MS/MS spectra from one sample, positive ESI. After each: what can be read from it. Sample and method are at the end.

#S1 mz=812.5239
87.0438,26 [C4H7O2+]
89.0595,100 [C4H9O2+]
101.0596,3
117.0910,4
129.0910,2
131.0702,8 [C6H11O3+]
133.0859,91 [C6H13O3+]
147.1017,2
175.0967,6 [C8H15O4+]
177.1123,25 [C8H17O4+]
191.1282,2
221.1390,5 [C10H21O5+]
283.1768,3
795.5016,2
812.5207,6 [C36H78NO18+ precursor]
Assignment: Ion C36H78NO18+, likely [M+NH4]+ of C36H74O18; structure open. Likely class: Organooxygen compounds. tR 329 s.
Structure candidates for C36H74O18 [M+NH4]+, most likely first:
- CCC(COCCOCCOCCOCCOCCO)(COCCOCCOCCOCCOCCO)COCCOCCOCCOCCOCCO 0.30
- CCC(COCCOCCOCCOCCO)(COCCOCCOCCOCCO)COCCOCCOCCOCCOCCOCCOCCO (in silico) 0.05
- CCC(CO)(COCCOCCOCCOCCOCCOCCOCCO)COCCOCCOCCOCCOCCOCCOCCOCCO (in silico) 0.04
- none of these 0.61

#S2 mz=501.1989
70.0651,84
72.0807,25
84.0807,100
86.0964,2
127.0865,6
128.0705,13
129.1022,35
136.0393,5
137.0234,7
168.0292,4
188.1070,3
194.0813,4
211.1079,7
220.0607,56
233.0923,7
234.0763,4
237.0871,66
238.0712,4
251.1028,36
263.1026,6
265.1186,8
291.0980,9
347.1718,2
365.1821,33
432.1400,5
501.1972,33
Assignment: Small ions: 129.1022 C6H13N2O+, 128.0705 C6H10NO2+, 84.0807 C5H10N+, 72.0807 C4H10N+, 70.0651 C4H8N+. Often a marker: 84.0807 (lysine or pipecolate immonium), 70.0651 (proline immonium); isomers are possible. Tentative formulas, best first: C24H29N4O8+, score 0.15. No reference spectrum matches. tR 330 s.

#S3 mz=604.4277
86.0597,3
86.0961,11
87.0437,14 [C4H7O2+]
89.0594,100 [C4H9O2+]
90.0628,2
101.0594,9 [C5H9O2+]
103.0750,14 [C5H11O2+]
120.0805,4
127.0864,3
131.0699,3
133.0856,58 [C6H13O3+]
147.1013,17 [C7H15O3+]
177.1120,7 [C8H17O4+]
191.1276,7 [C9H19O4+]
199.1077,2
205.1431,2
227.1026,3
229.1181,2
235.1541,3
263.1392,4
299.1182,9
317.1288,15
344.1820,6
604.4277,6 [C28H62NO12+ precursor]
Assignment: Ion C28H62NO12+, likely [M+NH4]+ of C28H58O12; structure open. Likely class: Organooxygen compounds. tR 338 s.

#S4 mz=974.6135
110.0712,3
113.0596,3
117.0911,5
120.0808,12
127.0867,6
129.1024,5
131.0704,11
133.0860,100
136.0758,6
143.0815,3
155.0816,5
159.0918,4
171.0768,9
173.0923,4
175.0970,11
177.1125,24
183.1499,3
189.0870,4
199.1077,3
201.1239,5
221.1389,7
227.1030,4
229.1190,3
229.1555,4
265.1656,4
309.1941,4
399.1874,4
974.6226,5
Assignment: Small ions: 171.0768 C7H11N2O3+, 136.0758 C8H10NO+, 133.0860 C6H13O3+, 131.0704 C6H11O3+, 120.0808 C8H10N+. Often a marker: 133.0860 (polyethylene glycol unit); isomers are possible. No confident formula. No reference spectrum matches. tR 329 s.

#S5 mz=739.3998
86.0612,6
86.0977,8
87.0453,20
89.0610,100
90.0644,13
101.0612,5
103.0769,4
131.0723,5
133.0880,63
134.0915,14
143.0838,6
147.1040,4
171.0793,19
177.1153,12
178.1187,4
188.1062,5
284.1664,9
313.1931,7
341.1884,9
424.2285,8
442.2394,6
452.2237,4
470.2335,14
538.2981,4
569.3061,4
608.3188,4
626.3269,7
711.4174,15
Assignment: Best ion formula, uncertain: C36H56N6NaO9+. Another ion of the same compound would help confirm this. tR 337 s.

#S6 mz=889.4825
120.0808,3
127.0866,7
136.0757,5 [C8H10NO+]
155.0815,11
183.1494,3
217.1339,21 [C13H17N2O+]
229.1551,62 [C11H21N2O3+]
235.1446,11 [C13H19N2O2+]
245.1290,11 [C14H17N2O2+]
252.1347,3
263.1394,9 [C14H19N2O3+]
270.1454,3
286.1769,21
337.2242,4 [C17H29N4O3+]
360.1920,5
365.2192,2
383.2299,100
399.2041,5
507.2604,2
530.2975,6
627.3503,40 [C32H47N6O7+]
661.3342,4
790.4137,2
889.4793,14 [C46H65N8O10+ precursor]
Assignment: Tentatively CCC(C)C(NC(=O)C1CCCN1C(=O)CNC(=O)C1CCCN1C(=O)C(Cc1ccccc1)NC(=O)C1CCCN1C(=O)C(Cc1ccc(O)cc1)NC(=O)C(N)C(C)C)C(=O)O or a related isomer (C46H64N8O10, [M+H]+). tR 333 s.
Structure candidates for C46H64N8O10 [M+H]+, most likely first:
- CCC(C)C(NC(=O)C1CCCN1C(=O)CNC(=O)C1CCCN1C(=O)C(Cc1ccccc1)NC(=O)C1CCCN1C(=O)C(Cc1ccc(O)cc1)NC(=O)C(N)C(C)C)C(=O)O 0.37
- CCC(C)C(NC(=O)C1CCCN1C(=O)CNC(=O)C1CCCN1C(=O)C(Cc1ccccc1)NC(=O)C1CCCN1C(=O)C(NC(=O)C(N)Cc1ccc(O)cc1)C(C)C)C(=O)O (in silico) 0.03
- none of these 0.60

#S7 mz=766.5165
86.0605,3
86.0970,10
87.0446,17 [C4H7O2+]
89.0603,100 [C4H9O2+]
101.0606,4
103.0761,5 [C5H11O2+]
116.0713,5
120.0817,12
127.0877,6
131.0713,5 [C6H11O3+]
133.0869,90 [C6H13O3+]
147.1026,7 [C7H15O3+]
155.0829,5
169.1349,4
171.0780,6
175.0985,4
177.1137,18
183.1507,4
189.0889,4
191.1298,6
221.1408,4
229.1207,6
229.1573,13
235.1566,4
263.1414,3
323.2101,4
721.4651,4
766.5234,33 [C35H76NO16+ precursor]
Assignment: Ion C35H76NO16+, likely [M+NH4]+ of C35H72O16; structure open. A better scan would help confirm this. tR 335 s.

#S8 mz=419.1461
84.0808,100 [C5H10N+]
129.1023,10 [C6H13N2O+]
130.0863,11 [C6H12NO2+]
137.0234,43 [C7H5O3+]
147.1129,18 [C6H15N2O2+]
220.0971,21 [C12H14NO3+ (C8H9NO5 lost)]
265.1184,2
283.1291,49 [C13H19N2O5+ (C7H4O3 lost)]
Assignment: Tentatively Azotochelin, O=C(NCCCCC(NC(=O)c1cccc(O)c1O)C(=O)O)c1cccc(O)c1O (C20H22N2O8, [M+H]+). tR 329 s.
Structure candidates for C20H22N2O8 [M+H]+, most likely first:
- Azotochelin, O=C(NCCCCC(NC(=O)c1cccc(O)c1O)C(=O)O)c1cccc(O)c1O 0.68
- none of these 0.32

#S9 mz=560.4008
73.0284,2
84.0808,3
86.0600,4
86.0964,9
87.0440,12 [C4H7O2+]
89.0597,100 [C4H9O2+]
101.0598,10 [C5H9O2+]
103.0754,15 [C5H11O2+]
120.0809,9
133.0861,52 [C6H13O3+]
145.0860,2
147.1019,19 [C7H15O3+]
177.1128,6 [C8H17O4+]
183.1496,4
189.0877,6
191.1283,8 [C9H19O4+]
229.0978,2
235.1548,3
249.1706,3
259.1454,4
293.1977,2
515.3453,4
560.4028,6 [C26H58NO11+ precursor]
Assignment: Ion C26H58NO11+, likely [M+NH4]+ of C26H54O11; structure open. tR 330 s.

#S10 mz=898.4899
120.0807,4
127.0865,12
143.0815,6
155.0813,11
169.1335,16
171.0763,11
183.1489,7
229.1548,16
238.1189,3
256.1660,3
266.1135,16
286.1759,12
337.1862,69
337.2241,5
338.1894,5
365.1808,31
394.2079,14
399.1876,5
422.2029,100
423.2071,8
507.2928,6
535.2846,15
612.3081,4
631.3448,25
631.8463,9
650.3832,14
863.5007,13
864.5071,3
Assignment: Small ions: 171.0763 C7H11N2O3+, 169.1335 C9H17N2O+, 143.0815 C6H11N2O2+. No confident formula. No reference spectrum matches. tR 336 s.

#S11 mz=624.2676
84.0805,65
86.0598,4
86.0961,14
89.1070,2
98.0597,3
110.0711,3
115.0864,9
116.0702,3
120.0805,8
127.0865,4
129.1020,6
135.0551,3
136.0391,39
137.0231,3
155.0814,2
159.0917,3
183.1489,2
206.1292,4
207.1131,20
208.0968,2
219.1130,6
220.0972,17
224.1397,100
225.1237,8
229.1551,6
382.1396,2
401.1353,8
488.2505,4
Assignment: Small ions: 120.0805 C8H10N+, 115.0864 C5H11N2O+, 86.0961 C5H12N+, 84.0805 C5H10N+. Often a marker: 84.0805 (lysine or pipecolate immonium); isomers are possible. No confident formula. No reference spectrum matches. tR 331 s.

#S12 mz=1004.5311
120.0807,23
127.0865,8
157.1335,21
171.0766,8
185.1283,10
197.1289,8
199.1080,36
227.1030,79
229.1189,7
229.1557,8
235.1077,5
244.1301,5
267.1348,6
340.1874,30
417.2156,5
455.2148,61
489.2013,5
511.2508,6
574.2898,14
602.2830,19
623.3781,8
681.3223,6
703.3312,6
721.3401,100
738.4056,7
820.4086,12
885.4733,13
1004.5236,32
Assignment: Small ions: 171.0766 C7H11N2O3+, 157.1335 C8H17N2O+, 120.0807 C8H10N+. Often a marker: 120.0807 (phenylalanine immonium); isomers are possible. No confident formula. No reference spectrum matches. tR 330 s.

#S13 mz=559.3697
72.0805,3
73.0281,3
86.0597,2
86.0961,7
87.0437,17 [C4H7O2+]
89.0594,100 [C4H9O2+]
101.0594,11 [C5H9O2+]
103.0750,13 [C5H11O2+]
120.0805,3
131.0700,3
133.0856,44 [C6H13O3+]
147.1013,15 [C7H15O3+]
177.1120,5 [C8H17O4+]
188.0708,3
191.1275,3
205.0972,2
302.1504,26 [C18H22O4+•]
Assignment: Best ion formula, uncertain: C26H55O12+. Likely class: Organooxygen compounds. tR 334 s.

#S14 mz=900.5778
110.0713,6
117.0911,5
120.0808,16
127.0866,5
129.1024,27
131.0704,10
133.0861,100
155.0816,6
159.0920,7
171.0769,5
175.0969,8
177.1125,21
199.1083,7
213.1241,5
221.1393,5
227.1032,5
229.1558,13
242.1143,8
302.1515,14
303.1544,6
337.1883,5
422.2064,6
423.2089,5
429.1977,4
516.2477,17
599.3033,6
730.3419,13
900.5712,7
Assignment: Small ions: 159.0920 C10H11N2+, 133.0861 C6H13O3+, 131.0704 C6H11O3+, 129.1024 C6H13N2O+, 120.0808 C8H10N+, 110.0713 C5H8N3+. Often a marker: 133.0861 (polyethylene glycol unit), 120.0808 (phenylalanine immonium); isomers are possible. No confident formula. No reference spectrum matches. tR 335 s.

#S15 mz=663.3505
86.0965,13 [C5H12N+]
113.1075,2
120.0810,5 [C8H10N+]
132.0809,3
141.1025,21 [C7H13N2O+]
159.0920,7 [C10H11N2+]
166.0867,6 [C9H12NO2+]
171.1132,34 [C8H15N2O2+]
181.0977,3
187.0870,4 [C11H11N2O+]
199.1082,40 [C9H15N2O3+]
249.1241,3
267.1347,27
272.1767,9 [C16H22N3O+]
277.1192,4
300.1717,11 [C17H22N3O2+]
346.1768,10 [C18H24N3O4+]
364.1873,100 [C18H26N3O5+]
550.2671,3
Assignment: Best ion formula, uncertain: C35H47N6O7+. tR 334 s.

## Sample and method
Sample origin: Burkholderia
Acquired on: Orbitrap ID-X
Preparation in this study: Culture extracts made by butanol extraction, XAD resin adsorption or methanol pellet extraction; non-targeted LC-MS/MS on an Orbitrap ID-X.
Sample: medium: 2S4G; extract: XAD resin; method: Orbitrap ID-X LC-MS/MS
Title: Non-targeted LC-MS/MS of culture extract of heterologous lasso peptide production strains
